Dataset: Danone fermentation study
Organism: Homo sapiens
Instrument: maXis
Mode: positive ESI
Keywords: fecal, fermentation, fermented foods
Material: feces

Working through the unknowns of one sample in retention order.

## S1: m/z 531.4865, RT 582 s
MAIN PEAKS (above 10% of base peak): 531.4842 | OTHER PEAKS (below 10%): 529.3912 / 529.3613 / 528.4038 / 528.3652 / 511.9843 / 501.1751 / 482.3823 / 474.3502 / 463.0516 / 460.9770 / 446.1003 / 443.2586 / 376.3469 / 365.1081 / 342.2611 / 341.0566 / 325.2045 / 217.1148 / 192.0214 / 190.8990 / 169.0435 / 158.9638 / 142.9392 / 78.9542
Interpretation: The ion is C32H64N2NaO2+. This ion alone may not settle the call.

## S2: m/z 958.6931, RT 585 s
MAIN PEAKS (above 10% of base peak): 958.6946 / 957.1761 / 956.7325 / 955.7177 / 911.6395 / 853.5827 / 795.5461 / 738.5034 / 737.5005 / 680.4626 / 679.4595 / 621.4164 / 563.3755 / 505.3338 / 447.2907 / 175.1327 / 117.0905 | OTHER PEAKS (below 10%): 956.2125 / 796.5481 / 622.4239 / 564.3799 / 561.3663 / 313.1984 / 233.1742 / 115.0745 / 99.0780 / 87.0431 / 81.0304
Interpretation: Fragments with one fitting formula: 117.0905 C6H13O2+, 115.0745 C6H11O2+, 87.0431 C4H7O2+.

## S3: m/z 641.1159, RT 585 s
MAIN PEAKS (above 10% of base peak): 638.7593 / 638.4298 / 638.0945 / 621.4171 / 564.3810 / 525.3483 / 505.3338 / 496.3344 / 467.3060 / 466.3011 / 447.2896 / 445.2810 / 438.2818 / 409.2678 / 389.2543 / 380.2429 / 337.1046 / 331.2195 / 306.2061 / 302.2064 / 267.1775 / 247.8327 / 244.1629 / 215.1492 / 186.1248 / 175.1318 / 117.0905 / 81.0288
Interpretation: Ion formula probably C30H25O16+. This scan alone may not settle the call. Some main peaks are unassigned, so the spectrum may be mixed.

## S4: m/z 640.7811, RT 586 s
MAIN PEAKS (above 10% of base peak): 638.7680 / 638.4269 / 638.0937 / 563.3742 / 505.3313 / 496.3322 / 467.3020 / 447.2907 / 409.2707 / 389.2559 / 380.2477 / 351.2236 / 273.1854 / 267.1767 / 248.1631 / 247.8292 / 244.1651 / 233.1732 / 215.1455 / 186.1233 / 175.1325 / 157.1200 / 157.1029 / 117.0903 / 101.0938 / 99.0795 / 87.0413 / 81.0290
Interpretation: Fragments with one fitting formula: 117.0903 C6H13O2+.

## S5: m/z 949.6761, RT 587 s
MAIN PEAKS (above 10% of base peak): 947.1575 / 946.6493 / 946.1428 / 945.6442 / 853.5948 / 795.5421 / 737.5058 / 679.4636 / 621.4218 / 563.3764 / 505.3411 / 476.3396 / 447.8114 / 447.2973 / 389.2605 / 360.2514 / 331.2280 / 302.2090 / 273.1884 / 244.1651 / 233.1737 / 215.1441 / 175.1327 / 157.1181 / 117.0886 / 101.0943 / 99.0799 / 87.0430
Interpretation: Fragments with one fitting formula: 99.0799 C6H11O+, 87.0430 C4H7O2+.

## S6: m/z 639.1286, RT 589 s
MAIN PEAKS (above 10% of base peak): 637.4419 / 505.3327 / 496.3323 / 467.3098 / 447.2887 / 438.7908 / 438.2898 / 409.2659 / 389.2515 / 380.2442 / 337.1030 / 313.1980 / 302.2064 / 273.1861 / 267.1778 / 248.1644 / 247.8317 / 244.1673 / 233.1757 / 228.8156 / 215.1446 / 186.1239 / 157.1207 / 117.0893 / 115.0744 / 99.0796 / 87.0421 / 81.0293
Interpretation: Fragments with one fitting formula: 115.0744 C6H11O2+, 99.0796 C6H11O+.

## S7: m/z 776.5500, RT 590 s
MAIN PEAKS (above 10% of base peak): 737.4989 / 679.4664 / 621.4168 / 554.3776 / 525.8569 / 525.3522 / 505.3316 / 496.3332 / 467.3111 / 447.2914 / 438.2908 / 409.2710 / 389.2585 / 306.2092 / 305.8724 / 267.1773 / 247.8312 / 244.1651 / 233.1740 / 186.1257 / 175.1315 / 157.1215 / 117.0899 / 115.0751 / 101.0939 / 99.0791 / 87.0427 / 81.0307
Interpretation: Fragments with one fitting formula: 157.1215 C9H17O2+, 115.0751 C6H11O2+, 87.0427 C4H7O2+.

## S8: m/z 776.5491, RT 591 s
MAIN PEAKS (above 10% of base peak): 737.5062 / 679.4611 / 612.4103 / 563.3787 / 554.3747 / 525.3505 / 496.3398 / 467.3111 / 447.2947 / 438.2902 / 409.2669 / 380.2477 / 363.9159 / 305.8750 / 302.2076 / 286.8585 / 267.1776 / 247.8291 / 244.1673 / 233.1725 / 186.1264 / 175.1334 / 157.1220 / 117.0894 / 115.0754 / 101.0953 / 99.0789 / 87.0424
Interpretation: Fragments with one fitting formula: 101.0953 C6H13O+, 87.0424 C4H7O2+.

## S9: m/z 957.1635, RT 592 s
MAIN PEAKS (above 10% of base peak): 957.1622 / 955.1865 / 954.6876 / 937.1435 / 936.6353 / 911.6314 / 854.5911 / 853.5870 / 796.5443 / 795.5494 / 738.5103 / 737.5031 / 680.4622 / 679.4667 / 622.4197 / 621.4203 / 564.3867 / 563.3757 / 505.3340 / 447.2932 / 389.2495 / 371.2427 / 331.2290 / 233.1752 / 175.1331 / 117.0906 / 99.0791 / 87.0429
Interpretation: Fragments with one fitting formula: 117.0906 C6H13O2+, 87.0429 C4H7O2+.

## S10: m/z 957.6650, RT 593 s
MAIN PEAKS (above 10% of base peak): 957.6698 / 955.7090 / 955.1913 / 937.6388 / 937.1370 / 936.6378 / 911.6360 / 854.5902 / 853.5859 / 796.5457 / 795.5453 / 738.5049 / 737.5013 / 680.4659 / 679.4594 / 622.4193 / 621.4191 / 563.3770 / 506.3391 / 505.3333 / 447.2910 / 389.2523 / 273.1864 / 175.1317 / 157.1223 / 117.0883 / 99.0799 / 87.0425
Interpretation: Fragments with one fitting formula: 99.0799 C6H11O+, 87.0425 C4H7O2+.

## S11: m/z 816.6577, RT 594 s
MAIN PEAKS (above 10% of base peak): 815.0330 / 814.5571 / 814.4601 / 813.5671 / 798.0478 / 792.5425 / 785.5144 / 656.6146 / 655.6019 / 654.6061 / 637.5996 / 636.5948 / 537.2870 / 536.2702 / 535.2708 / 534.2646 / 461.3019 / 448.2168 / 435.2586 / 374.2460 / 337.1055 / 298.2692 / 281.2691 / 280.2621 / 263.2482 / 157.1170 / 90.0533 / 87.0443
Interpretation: Fragment formulas: 656.6146 C40H82NO5+, 374.2460 C26H32NO+, 280.2621 C18H34NO+, 90.0533 C3H8NO2+. A weak lead: HexCer 40:1;O4, C46H89NO10, [M+H]+.

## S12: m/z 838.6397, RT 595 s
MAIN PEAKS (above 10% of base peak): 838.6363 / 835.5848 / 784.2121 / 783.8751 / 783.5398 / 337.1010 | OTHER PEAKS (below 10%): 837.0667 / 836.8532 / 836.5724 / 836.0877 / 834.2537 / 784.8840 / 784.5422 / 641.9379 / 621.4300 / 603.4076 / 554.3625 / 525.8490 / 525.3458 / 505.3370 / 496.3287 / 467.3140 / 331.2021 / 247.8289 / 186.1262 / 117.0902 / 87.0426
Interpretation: Fragments with one fitting formula: 117.0902 C6H13O2+, 87.0426 C4H7O2+.

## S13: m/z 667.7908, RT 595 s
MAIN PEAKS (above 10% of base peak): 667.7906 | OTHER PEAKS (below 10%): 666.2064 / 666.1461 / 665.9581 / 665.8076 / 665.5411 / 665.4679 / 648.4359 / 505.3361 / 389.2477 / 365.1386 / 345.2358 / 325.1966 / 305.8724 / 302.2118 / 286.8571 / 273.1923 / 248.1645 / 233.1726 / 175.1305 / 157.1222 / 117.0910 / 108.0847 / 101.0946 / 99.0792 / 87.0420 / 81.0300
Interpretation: Likely inorganic or metal-containing ion. This scan alone may not settle the call. Estimated probability 0.78.

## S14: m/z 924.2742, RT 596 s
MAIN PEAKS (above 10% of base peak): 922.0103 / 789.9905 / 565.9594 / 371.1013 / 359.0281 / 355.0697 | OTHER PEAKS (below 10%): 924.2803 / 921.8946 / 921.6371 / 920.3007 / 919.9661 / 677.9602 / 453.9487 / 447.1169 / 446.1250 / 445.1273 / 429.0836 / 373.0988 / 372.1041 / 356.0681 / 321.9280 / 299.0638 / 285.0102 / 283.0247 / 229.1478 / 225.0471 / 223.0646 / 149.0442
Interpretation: Likely siloxane background ion. This scan alone may not settle the call. Estimated probability 0.93.

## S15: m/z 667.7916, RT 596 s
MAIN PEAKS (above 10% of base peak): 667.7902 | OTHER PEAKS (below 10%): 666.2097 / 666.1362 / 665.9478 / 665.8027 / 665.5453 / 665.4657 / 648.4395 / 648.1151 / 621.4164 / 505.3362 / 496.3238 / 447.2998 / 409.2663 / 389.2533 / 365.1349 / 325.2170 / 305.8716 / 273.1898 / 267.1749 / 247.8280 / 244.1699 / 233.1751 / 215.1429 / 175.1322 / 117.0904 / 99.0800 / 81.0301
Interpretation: Likely inorganic or metal-containing ion. This scan alone may not settle the call. Estimated probability 0.78.

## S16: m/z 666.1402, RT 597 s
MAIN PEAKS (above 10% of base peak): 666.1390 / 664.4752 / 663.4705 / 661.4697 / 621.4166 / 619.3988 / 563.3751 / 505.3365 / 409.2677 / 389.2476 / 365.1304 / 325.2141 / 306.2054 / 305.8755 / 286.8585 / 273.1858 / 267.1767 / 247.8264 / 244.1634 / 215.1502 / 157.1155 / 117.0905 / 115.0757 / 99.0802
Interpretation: Likely inorganic or metal-containing ion. This scan alone may not settle the call. Estimated probability 0.78.

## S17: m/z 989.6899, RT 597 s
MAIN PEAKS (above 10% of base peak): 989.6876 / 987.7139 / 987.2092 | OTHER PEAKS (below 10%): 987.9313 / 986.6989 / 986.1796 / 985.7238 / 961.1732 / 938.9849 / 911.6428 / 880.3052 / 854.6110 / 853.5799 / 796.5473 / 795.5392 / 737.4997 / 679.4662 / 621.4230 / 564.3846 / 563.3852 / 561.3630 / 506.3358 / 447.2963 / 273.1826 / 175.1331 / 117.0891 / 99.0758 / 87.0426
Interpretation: Fragments with one fitting formula: 87.0426 C4H7O2+.

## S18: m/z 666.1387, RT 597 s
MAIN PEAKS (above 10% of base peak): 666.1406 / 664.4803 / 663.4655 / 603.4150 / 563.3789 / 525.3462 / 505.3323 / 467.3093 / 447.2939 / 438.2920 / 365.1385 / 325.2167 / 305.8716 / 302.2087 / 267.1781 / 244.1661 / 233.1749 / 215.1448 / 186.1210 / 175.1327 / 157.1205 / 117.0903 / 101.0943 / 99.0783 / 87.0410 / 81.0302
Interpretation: Likely inorganic or metal-containing ion. This scan alone may not settle the call. Estimated probability 0.78.

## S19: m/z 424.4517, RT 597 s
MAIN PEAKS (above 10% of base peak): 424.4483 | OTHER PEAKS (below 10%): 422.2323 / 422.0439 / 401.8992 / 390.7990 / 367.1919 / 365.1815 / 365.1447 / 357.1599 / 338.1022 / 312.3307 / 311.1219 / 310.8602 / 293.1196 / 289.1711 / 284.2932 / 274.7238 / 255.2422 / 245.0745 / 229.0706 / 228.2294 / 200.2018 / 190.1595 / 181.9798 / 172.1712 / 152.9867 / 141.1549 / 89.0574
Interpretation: Ion formula probably C28H58NO+. This scan alone may not settle the call.
